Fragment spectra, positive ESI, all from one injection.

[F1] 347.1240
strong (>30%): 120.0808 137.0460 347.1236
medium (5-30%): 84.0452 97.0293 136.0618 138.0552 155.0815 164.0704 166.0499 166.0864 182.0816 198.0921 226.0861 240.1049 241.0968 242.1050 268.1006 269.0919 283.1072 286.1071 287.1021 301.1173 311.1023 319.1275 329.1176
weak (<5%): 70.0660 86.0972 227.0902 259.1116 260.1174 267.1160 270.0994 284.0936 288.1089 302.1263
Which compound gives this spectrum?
Best ion formula, uncertain: C17H19N2O6+. Confidence 0.63. RT 1.9 min.
Peak formulas, by exact mass: 347.1236 C17H19N2O6+ (precursor) | 319.1275 C16H19N2O5+ (CO lost) | 311.1023 C17H15N2O4+ (2 H2O lost) | 302.1263 C16H18N2O4+• | 301.1173 C16H17N2O4+ (CH2O2 lost) | 288.1089 C15H16N2O4+• | 287.1021 C15H15N2O4+ (C2H4O2 lost) | 286.1071 C16H16NO4+ (CH3NO2 lost) | 283.1072 C16H15N2O3+ (CH2O2 + H2O lost) | 270.0994 C15H14N2O3+• | 269.0919 C15H13N2O3+ (C2H6O3 lost) | 242.1050 C14H14N2O2+• | 241.0968 C14H13N2O2+ | 226.0861 C14H12NO2+ | 198.0921 C13H12NO+ | 182.0816 C9H12NO3+ | 166.0864 C9H12NO2+ | 166.0499 C8H8NO3+ | 164.0704 C9H10NO2+ | 155.0815 C7H11N2O2+ | 138.0552 C7H8NO2+ | 120.0808 C8H10N+ | 97.0293 C5H5O2+ | 86.0972 C5H12N+ | 84.0452 C4H6NO+ | 70.0660 C4H8N+
Chance of each structure for C17H18N2O6 [M+H]+: Miraxanthin V, O=C(O)C1=CC(=CC=NCCc2ccc(O)c(O)c2)CC(C(=O)O)N1, p=0.18 | O=Cc1cc(CCC(=O)O)c(Cc2[nH]c(C=O)cc2CCC(=O)O)[nH]1, p=0.05 | O=C(O)C(Cc1ccccc1)NC(=O)C1C(=CCO)OC2CC(=O)N21 (in silico), p=0.04 | other, p=0.73

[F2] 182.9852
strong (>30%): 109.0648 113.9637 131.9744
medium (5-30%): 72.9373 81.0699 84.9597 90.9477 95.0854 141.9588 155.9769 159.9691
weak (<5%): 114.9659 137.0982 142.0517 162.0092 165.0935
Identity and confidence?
Likely iron adduct ion: FeC5H7N2O2+. A better scan would help confirm this. Confidence 0.69. RT 1.9 min.

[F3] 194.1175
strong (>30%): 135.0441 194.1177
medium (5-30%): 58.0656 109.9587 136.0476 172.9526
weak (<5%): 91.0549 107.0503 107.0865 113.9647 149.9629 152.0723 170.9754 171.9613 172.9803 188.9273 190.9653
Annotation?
Best ion formula, uncertain: C11H16NO2+. Confidence 0.88. RT 2.0 min.
Peak formulas, by exact mass: 194.1177 C11H16NO2+ (precursor) | 135.0441 C8H7O2+ (C3H9N lost) | 107.0865 C8H11+ (C3H5NO2 lost) | 91.0549 C7H7+ | 58.0656 C3H8N+
Chance of each structure for C11H16NO2 [M]+: (4-carboxyphenyl)methyl-trimethylazanium, C[N+](C)(C)Cc1ccc(C(=O)O)cc1, p=0.26 | (3-carboxyphenyl)methyl-trimethylazanium, C[N+](C)(C)Cc1cccc(C(=O)O)c1, p=0.03 | other, p=0.71

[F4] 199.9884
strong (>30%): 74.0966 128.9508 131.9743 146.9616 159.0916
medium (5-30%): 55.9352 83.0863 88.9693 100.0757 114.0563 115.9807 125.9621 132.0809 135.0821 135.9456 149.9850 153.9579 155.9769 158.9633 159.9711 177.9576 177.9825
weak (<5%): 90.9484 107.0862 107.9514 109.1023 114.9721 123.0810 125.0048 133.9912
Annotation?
Reads as inorganic or metal-containing ion. Confidence 0.80. RT 2.0 min.

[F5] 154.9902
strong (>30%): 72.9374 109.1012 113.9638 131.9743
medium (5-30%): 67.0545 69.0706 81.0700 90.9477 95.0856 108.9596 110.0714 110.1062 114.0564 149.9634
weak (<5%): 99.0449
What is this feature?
Reads as inorganic or metal-containing ion. Confidence 0.80. RT 2.1 min.

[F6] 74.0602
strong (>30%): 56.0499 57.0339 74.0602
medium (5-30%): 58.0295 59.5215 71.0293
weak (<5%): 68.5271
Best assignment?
Likely formula C3H7NO ([M+H]+, ion C3H8NO+). Confidence 0.99. RT 2.0 min.
Peak formulas, by exact mass: 74.0602 C3H8NO+ (precursor) | 58.0295 C2H4NO+ (CH4 lost) | 57.0339 C3H5O+ (NH3 lost) | 56.0499 C3H6N+ (H2O lost)
Chance of each structure for C3H7NO [M+H]+: Aminoacetone, CC(=O)CN, p=0.39 | Propanamide, CCC(N)=O, p=0.04 | 3-Aminopropanal, NCCC=O, p=0.03 | other, p=0.54

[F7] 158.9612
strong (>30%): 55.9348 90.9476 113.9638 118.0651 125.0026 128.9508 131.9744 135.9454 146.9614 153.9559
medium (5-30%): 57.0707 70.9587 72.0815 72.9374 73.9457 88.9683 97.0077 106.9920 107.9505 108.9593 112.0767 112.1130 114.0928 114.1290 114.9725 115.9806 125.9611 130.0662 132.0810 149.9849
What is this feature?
Reads as inorganic or metal-containing ion. Confidence 0.80. RT 2.0 min.

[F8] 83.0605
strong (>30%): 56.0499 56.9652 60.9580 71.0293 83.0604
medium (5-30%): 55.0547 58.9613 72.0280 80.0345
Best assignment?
Composition C4H7N2+; not identified further. A better scan would help confirm this. RT 2.1 min.

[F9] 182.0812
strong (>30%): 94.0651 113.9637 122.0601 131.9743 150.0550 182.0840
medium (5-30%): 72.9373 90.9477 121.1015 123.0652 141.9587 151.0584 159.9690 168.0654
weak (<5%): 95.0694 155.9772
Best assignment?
Likely formula C9H11NO3 ([M+H]+, ion C9H12NO3+). Confidence 0.75. RT 1.9 min.
Peak formulas, by exact mass: 168.0654 C8H10NO3+ (CH2 lost) | 150.0550 C8H8NO2+ (CH4O lost) | 122.0601 C7H8NO+ (C2H4O2 lost) | 94.0651 C6H8N+ (C3H4O3 lost)

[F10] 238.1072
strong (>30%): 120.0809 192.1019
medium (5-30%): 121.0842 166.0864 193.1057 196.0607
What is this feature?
Tentatively N-lactoyl-phenylalanine, CC(O)C(=O)NC(Cc1ccccc1)C(=O)O (C12H15NO4, [M+H]+). Likely class: Carboxylic acids and derivatives. Confidence 0.59. RT 2.0 min.
Peak formulas, by exact mass: 196.0607 C9H10NO4+ (C3H6 lost) | 192.1019 C11H14NO2+ (CH2O2 lost) | 166.0864 C9H12NO2+ (C3H4O2 lost) | 120.0809 C8H10N+
Chance of each structure for C12H15NO4 [M+H]+: N-lactoyl-phenylalanine, CC(O)C(=O)NC(Cc1ccccc1)C(=O)O, p=0.59 | 3-hydroxypropionyl phenylalanine, O=C(CCO)NC(Cc1ccccc1)C(=O)O, p=0.07 | other, p=0.34

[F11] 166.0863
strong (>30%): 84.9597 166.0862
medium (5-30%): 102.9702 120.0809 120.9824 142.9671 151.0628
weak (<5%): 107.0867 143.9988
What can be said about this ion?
Composition C9H12NO2+; not identified further. Some main peaks are unassigned, so the spectrum may be mixed. RT 2.1 min.

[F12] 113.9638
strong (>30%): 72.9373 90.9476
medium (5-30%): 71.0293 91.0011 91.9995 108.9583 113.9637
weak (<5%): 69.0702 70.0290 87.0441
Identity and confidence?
Likely iron adduct ion: FeC2H4NO+. Confidence 0.97. RT 2.1 min.

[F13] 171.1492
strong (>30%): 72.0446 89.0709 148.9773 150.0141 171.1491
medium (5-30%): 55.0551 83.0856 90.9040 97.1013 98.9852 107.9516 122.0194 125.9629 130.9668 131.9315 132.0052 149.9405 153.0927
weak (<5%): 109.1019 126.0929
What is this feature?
Tentatively 3-Cyclohexyl-1,1-dimethylurea, CN(C)C(=O)NC1CCCCC1 (C9H18N2O, [M+H]+). Confidence 0.53. RT 2.1 min.
Peak formulas, by exact mass: 171.1491 C9H19N2O+ (precursor) | 109.1019 C8H13+ (CH6N2O lost) | 97.1013 C7H13+ (C2H6N2O lost) | 89.0709 C3H9N2O+ (C6H10 lost) | 83.0856 C6H11+ (C3H8N2O lost) | 72.0446 C3H6NO+ (C6H13N lost) | 55.0551 C4H7+
Chance of each structure for C9H18N2O [M+H]+: 3-Cyclohexyl-1,1-dimethylurea, CN(C)C(=O)NC1CCCCC1, p=0.53 | other, p=0.47

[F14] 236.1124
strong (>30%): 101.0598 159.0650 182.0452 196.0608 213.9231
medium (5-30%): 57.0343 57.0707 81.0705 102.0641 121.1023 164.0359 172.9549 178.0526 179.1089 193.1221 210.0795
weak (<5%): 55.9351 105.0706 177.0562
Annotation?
Best ion formula, uncertain: C9H18NO6+. Some main peaks are unassigned, so the spectrum may be mixed. RT 2.1 min.

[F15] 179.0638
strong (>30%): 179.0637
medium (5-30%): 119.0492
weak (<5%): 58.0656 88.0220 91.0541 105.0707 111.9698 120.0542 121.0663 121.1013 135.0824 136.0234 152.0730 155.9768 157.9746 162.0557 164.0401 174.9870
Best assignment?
Best ion formula, uncertain: C9H11N2S+. The call may need more than this one scan. RT 1.9 min.

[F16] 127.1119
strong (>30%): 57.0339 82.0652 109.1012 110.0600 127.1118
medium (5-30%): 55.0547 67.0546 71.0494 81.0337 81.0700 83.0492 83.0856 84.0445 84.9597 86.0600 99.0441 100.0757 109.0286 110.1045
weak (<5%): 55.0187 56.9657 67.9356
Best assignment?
Likely formula C8H14O ([M+H]+, ion C8H15O+). Confidence 0.73. RT 1.9 min.
Peak formulas, by exact mass: 127.1118 C8H15O+ (precursor) | 109.1012 C8H13+ (H2O lost) | 83.0856 C6H11+ (C2H4O lost) | 83.0492 C5H7O+ (C3H8 lost) | 81.0700 C6H9+ (C2H6O lost) | 71.0494 C4H7O+ (C4H8 lost) | 67.0546 C5H7+ (C3H8O lost) | 57.0339 C3H5O+ (C5H10 lost) | 55.0547 C4H7+ (C4H8O lost) | 55.0187 C3H3O+ (C5H12 lost)
Chance of each structure for C8H14O [M+H]+: octenal, CCCCCC=CC=O, p=0.47 | Oct-1-en-3-one, C=CC(=O)CCCCC, p=0.05 | 5-methylhept-2-enal, CCC(C)CC=CC=O, p=0.04 | 4-ethylhex-2-enal, CCC(C=CC=O)CC, p=0.03 | other, p=0.41

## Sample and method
Species: Mus musculus
MS platform: Q-Exactive
Preparation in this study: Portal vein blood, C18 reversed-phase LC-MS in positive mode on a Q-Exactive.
Latitude and longitude as deposited: 32.84 N, 117.26 W
Method: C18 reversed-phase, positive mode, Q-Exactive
Genotype: LDLR knockout
Time: 6 weeks
Medium: high-fat diet
Treatment: air (control)
Material: portal vein blood
Dataset: Mouse Blood Metabolites
Repository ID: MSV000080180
